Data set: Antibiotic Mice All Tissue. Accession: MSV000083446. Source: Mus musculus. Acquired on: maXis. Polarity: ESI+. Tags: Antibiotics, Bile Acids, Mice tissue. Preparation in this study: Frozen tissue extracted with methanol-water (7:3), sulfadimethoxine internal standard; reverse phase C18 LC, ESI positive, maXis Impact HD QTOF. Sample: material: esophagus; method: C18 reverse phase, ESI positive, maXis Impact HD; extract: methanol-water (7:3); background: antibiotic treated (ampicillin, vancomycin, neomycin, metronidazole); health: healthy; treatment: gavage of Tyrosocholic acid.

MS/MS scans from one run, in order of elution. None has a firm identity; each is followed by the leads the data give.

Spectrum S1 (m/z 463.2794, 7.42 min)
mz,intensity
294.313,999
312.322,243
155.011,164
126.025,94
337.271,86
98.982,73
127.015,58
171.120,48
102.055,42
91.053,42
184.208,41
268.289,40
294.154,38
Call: Tentative composition C23H44O7P+. A better scan would help confirm this.

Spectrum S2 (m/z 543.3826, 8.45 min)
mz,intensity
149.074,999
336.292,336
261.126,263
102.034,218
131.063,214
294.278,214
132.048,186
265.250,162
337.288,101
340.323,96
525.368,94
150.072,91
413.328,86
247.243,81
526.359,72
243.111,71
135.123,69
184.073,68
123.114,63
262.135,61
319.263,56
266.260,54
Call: C29H55N2O5S+; most likely C29H54N2O5S as [M+H]+. No structure assigned. A better scan would help confirm this.
Peaks:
  m/z 102.034 C7H4N+
  m/z 131.063 C5H11N2S+
  m/z 132.048 C5H10NOS+
  m/z 149.074 C5H13N2OS+
  m/z 243.111 C14H15N2O2+
  m/z 247.243 C18H31+
  m/z 265.250 C18H33O+
  m/z 294.278 C19H36NO+
  m/z 319.263 C21H35O2+
  m/z 336.292 C21H38NO2+
  m/z 340.323 C21H42NO2+
  m/z 413.328 C24H45O5+
  m/z 525.368 C29H53N2O4S+ (loss of H2O)
  m/z 526.359 C29H52NO5S+ (loss of NH3)
Structure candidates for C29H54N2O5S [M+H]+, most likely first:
  CCCCCCCCC=CCCCCCCCC(=O)SCCNC(=O)CCNC(=O)C(O)C(C)(C)CO (in silico): 0.13
  CCCCCCCCC=CCCCCCCCC(=O)NCCSC(=O)CCNC(=O)C(O)C(C)(C)CO: 0.04
  not listed: 0.83

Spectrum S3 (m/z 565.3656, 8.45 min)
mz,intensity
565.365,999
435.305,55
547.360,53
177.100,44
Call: Tentative composition C31H53N2O5S+.
Peaks:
  m/z 547.360 C31H51N2O4S+ (loss of H2O)
  m/z 565.365 C31H53N2O5S+ (precursor)

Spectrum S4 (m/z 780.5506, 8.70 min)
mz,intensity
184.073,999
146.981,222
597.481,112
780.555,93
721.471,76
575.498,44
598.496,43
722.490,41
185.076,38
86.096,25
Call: Tentative composition C42H80NNaO8P+. Class: Glycerophospholipids.
Peaks:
  m/z 146.981 C2H5NaO4P+
  m/z 780.555 C42H80NNaO8P+ (precursor)

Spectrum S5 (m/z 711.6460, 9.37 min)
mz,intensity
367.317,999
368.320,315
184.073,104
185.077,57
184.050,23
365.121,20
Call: Tentative composition C42H88NaO6+.
Peaks:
  m/z 367.317 C21H44NaO3+

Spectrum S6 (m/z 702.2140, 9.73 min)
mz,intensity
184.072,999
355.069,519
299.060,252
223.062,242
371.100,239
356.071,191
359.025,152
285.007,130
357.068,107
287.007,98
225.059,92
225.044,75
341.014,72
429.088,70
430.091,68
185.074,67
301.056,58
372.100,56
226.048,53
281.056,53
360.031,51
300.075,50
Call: Reads as siloxane background ion.

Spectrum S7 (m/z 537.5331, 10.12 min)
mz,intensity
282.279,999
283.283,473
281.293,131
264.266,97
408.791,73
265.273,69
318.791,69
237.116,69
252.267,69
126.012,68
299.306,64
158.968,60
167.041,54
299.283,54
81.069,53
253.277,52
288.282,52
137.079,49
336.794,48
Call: [M+H]+ of C34H68N2O2; a weak lead is N-[2-(hexadecanoylamino)ethyl]hexadecanamide, CCCCCCCCCCCCCCCC(=O)NCCNC(=O)CCCCCCCCCCCCCCC or something close to it. Class: Fatty Acyls. A better scan would help confirm this.
Peaks:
  m/z 81.069 C6H9+
  m/z 252.267 C17H34N+
  m/z 282.279 C18H36NO+
  m/z 299.306 C18H39N2O+
Structure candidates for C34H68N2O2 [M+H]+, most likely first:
  N-[2-(hexadecanoylamino)ethyl]hexadecanamide, CCCCCCCCCCCCCCCC(=O)NCCNC(=O)CCCCCCCCCCCCCCC: 0.59
  not listed: 0.41

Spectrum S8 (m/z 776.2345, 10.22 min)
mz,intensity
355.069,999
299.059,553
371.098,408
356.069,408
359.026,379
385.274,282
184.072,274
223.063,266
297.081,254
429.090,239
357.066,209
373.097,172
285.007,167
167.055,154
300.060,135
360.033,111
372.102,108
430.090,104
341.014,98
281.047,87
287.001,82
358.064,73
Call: Reads as siloxane background ion.

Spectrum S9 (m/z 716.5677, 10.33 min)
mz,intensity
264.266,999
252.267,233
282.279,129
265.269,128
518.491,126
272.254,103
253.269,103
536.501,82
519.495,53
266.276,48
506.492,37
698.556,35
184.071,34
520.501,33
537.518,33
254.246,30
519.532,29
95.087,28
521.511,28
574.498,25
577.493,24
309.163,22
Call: The ion is C40H78NO9+. A better scan would help confirm this.

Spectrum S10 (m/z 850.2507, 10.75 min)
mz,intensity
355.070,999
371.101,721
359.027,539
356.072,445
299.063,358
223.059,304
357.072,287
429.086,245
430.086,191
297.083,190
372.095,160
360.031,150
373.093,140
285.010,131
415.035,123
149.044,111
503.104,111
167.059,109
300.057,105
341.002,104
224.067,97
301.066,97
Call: Reads as siloxane background ion.

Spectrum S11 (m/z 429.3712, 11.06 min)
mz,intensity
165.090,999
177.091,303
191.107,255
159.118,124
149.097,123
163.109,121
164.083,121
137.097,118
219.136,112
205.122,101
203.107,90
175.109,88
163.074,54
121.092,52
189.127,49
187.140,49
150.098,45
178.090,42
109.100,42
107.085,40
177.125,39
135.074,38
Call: [M+H]+ of C29H48O2; a weak lead is CC(C)=CCCC(C)CCCC(C)CCCC1(C)CCc2c(C)c(O)c(C)c(C)c2O1 or something close to it. Class: Prenol lipids.
Peaks:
  m/z 109.100 C8H13+
  m/z 149.097 C10H13O+
  m/z 159.118 C12H15+
  m/z 164.083 C10H12O2+•
  m/z 165.090 C10H13O2+
  m/z 177.091 C11H13O2+
  m/z 189.127 C13H17O+
  m/z 191.107 C12H15O2+
  m/z 203.107 C13H15O2+
  m/z 205.122 C13H17O2+
Structure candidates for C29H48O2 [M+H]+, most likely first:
  CC(C)=CCCC(C)CCCC(C)CCCC1(C)CCc2c(C)c(O)c(C)c(C)c2O1: 0.41
  not listed: 0.59

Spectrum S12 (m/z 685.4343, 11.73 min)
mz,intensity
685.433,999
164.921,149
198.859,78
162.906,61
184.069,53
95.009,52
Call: The ion is C42H63NaO4P+. This ion alone may not settle the call.

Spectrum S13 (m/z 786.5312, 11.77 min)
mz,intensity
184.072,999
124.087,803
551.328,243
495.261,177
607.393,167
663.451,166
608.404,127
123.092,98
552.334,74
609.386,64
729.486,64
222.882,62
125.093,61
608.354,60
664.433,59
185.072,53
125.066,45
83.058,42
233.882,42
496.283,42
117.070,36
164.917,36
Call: Tentative composition C42H77NO10P+. A better scan would help confirm this.

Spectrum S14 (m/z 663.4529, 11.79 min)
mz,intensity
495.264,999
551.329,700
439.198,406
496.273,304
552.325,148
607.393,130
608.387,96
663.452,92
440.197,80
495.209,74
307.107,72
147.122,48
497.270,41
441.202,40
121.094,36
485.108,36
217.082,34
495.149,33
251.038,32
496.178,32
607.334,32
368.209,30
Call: [M+H]+ of C42H63O4P, probably Tris(2,4-di-tert-butylphenyl)phosphate, CC(C)(C)c1ccc(OP(=O)(Oc2ccc(C(C)(C)C)cc2C(C)(C)C)Oc2ccc(C(C)(C)C)cc2C(C)(C)C)c(C(C)(C)C)c1. Class: Organic phosphoric acids and derivatives.
Peaks:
  m/z 495.264 C30H40O4P+
  m/z 496.273 C30H41O4P+•
  m/z 551.329 C34H48O4P+
  m/z 607.393 C38H56O4P+ (loss of C4H8)
  m/z 663.452 C42H64O4P+ (precursor)
Structure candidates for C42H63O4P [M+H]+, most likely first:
  Tris(2,4-di-tert-butylphenyl)phosphate, CC(C)(C)c1ccc(OP(=O)(Oc2ccc(C(C)(C)C)cc2C(C)(C)C)Oc2ccc(C(C)(C)C)cc2C(C)(C)C)c(C(C)(C)C)c1: 0.83
  not listed: 0.17

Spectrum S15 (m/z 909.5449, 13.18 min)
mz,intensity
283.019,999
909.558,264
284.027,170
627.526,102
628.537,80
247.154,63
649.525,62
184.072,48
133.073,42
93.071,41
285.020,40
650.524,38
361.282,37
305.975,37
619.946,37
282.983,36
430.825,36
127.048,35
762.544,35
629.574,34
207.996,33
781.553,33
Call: A weak lead: PI 38:4, C47H83O13P, [M+Na]+.
Peaks:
  m/z 93.071 C7H9+
  m/z 247.154 C12H23O5+

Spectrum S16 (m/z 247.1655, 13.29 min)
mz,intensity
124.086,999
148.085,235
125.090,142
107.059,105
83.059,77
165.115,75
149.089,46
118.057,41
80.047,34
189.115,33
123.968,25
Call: Tentative composition C12H19N6+. A better scan would help confirm this.
Peaks:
  m/z 107.059 C6H7N2+
  m/z 124.086 C6H10N3+

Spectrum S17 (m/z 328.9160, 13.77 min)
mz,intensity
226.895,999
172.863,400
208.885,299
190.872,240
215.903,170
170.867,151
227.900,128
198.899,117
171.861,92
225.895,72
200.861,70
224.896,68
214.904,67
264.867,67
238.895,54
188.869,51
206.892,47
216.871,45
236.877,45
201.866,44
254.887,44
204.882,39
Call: Reads as inorganic or metal-containing ion.
